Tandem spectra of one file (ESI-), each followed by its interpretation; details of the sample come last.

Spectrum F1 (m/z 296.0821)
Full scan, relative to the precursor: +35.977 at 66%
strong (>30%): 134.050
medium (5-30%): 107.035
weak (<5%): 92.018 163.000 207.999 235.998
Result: Tentatively 5'-methylthioadenosine, CSCC1OC(n2cnc3c(N)ncnc32)C(O)C1O (C11H15N5O3S, [M-H]-). RT 1.6 min.
Peak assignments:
- 107.035 C4H3N4-
Chance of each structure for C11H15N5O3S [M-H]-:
- 5'-methylthioadenosine, CSCC1OC(n2cnc3c(N)ncnc32)C(O)C1O, p=0.52
- other, p=0.48

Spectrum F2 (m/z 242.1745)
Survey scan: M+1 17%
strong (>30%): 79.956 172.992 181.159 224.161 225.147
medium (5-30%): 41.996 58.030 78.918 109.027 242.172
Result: The ion is C13H24NO3-. This scan alone may not settle the call. RT 1.6 min.

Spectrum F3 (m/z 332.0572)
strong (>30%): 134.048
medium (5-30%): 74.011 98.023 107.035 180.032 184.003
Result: Tentatively 5'-methylthioadenosine, CSCC1OC(n2cnc3c(N)ncnc32)C(O)C1O or a related isomer (C11H15N5O3S, [M+Cl]-). This ion alone may not settle the call. RT 1.6 min.
Peak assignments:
- 98.023 C4H4NO2-
- 107.035 C4H3N4-
- 184.003 C5H3ClN5O-

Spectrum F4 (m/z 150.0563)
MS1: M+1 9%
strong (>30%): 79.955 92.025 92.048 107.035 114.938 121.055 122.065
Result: Best ion formula, uncertain: C8H8NO2-. This scan alone may not settle the call. Much of the strong signal is not assigned to this ion. RT 1.6 min.

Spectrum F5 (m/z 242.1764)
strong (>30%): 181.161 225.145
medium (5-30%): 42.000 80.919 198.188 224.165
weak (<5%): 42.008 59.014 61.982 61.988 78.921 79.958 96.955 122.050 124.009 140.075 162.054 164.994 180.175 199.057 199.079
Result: Likely formula C13H25NO3 ([M-H]-, ion C13H24NO3-). Class: Fatty Acyls. This scan alone may not settle the call. RT 1.6 min.
Peak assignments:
- 42.000 CNO-
- 181.161 C12H21O- loss of CH3NO2
- 224.165 C13H22NO2- loss of H2O
Chance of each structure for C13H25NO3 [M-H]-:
- 13-amino-13-oxotridecanoic acid, NC(=O)CCCCCCCCCCCC(=O)O (in silico), p=0.14
- other, p=0.86

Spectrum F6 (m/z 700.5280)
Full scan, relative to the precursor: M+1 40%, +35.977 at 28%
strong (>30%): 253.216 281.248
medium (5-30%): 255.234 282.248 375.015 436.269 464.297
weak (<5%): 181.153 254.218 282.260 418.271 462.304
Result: A weak lead: PE O-34:2, C39H76NO7P, [M-H]-. This scan alone may not settle the call. RT 1.7 min.
Peak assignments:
- 253.216 C16H29O2-
- 255.234 C16H31O2-
- 281.248 C18H33O2-

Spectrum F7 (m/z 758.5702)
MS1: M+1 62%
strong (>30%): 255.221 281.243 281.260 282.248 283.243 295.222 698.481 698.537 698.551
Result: Best ion formula, uncertain: C42H81NO8P-. RT 1.7 min.

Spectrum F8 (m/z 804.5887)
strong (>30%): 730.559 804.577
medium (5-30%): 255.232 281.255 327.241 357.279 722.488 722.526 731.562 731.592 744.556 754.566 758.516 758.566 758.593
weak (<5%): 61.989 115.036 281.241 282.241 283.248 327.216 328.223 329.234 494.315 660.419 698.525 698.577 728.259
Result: Best ion formula, uncertain: C47H83NO7P-. This ion alone may not settle the call. RT 1.7 min.

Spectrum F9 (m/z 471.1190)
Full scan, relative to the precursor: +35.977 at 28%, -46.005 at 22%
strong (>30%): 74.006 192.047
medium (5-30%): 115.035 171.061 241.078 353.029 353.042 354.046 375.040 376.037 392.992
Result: Tentative formulas, best first: C18H23N4O9S- 0.21. RT 1.7 min.

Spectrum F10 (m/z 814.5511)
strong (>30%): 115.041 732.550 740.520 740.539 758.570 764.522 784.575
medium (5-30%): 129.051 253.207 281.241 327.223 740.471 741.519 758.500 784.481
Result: Best ion formula, uncertain: C44H81NO10P-. RT 1.7 min.
Peak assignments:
- 115.041 C5H7O3-
- 732.550 C40H79NO8P- loss of C4H2O2
- 740.520 C41H75NO8P- loss of C3H6O2
- 758.500 C40H73NO10P- loss of C4H8

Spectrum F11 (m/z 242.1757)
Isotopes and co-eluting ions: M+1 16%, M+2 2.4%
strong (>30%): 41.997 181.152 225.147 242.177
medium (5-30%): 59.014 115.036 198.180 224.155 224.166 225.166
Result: Likely formula C13H25NO3 ([M-H]-, ion C13H24NO3-). This scan alone may not settle the call. RT 1.7 min.
Peak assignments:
- 41.997 CNO-
- 59.014 C2H3O2-
- 224.166 C13H22NO2- loss of H2O
- 225.147 C13H21O3- loss of NH3
- 242.177 C13H24NO3- (precursor)
Chance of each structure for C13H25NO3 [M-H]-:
- 13-amino-13-oxotridecanoic acid, NC(=O)CCCCCCCCCCCC(=O)O (in silico), p=0.14
- other, p=0.86

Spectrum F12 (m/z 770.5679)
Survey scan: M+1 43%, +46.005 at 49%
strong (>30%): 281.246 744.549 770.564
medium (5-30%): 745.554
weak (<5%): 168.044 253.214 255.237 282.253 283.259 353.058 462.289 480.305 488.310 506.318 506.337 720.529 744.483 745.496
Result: Likely formula C43H82NO8P ([M-H]-, ion C43H81NO8P-). This scan alone may not settle the call. RT 1.7 min.
Peak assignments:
- 281.246 C18H33O2-
- 744.549 C41H79NO8P- loss of C2H2
- 770.564 C43H81NO8P- (precursor)

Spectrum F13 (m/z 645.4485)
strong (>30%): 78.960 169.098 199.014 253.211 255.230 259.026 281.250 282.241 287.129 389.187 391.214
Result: Likely formula C35H67O8P ([M-H]-, ion C35H66O8P-). RT 1.9 min.

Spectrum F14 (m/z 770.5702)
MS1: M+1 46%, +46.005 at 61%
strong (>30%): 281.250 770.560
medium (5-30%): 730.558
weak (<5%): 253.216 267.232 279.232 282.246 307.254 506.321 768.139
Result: The ion is C43H81NO8P-. RT 1.9 min.

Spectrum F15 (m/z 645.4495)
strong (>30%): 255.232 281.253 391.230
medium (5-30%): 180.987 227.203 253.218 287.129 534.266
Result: The ion is C35H66O8P-. RT 1.9 min.

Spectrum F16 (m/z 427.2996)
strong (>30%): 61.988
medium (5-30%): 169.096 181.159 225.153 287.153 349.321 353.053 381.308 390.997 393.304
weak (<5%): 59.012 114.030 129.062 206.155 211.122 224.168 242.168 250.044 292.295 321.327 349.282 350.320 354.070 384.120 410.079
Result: Tentative formulas, best first: C23H43N2O3S- 0.15. The spectrum may be mixed. RT 1.9 min.

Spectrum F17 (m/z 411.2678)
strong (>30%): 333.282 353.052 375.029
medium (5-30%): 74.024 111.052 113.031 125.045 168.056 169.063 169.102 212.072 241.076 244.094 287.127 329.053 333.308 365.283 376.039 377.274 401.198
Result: Small ions: 169.102 C13H13-, 74.024 C2H4NO2-. The spectrum may be mixed. RT 2.0 min.

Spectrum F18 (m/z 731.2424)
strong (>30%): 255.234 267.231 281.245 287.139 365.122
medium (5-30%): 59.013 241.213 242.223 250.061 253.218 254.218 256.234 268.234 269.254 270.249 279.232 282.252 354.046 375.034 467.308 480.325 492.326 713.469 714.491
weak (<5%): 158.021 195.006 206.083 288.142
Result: Tentative formulas, best first: C37H41N4O8P2- 0.13. Small ions: 59.013 C2H3O2-. The spectrum may be mixed. RT 2.0 min.

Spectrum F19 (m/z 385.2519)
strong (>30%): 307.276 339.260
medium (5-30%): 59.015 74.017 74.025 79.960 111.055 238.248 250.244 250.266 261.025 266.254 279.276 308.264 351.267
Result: Likely formula C20H38N2O3S ([M-H]-, ion C20H37N2O3S-). This scan alone may not settle the call. RT 2.0 min.
Peak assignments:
- 59.015 C2H3O2-
- 74.025 C2H4NO2-
- 111.055 C5H7N2O-
- 307.276 C19H35N2O- loss of CH2O2S
- 351.267 C20H35N2O3- loss of H2S

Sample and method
Source: Homo sapiens
Instrument: ABI Sciex 6600 TripleTOF
Run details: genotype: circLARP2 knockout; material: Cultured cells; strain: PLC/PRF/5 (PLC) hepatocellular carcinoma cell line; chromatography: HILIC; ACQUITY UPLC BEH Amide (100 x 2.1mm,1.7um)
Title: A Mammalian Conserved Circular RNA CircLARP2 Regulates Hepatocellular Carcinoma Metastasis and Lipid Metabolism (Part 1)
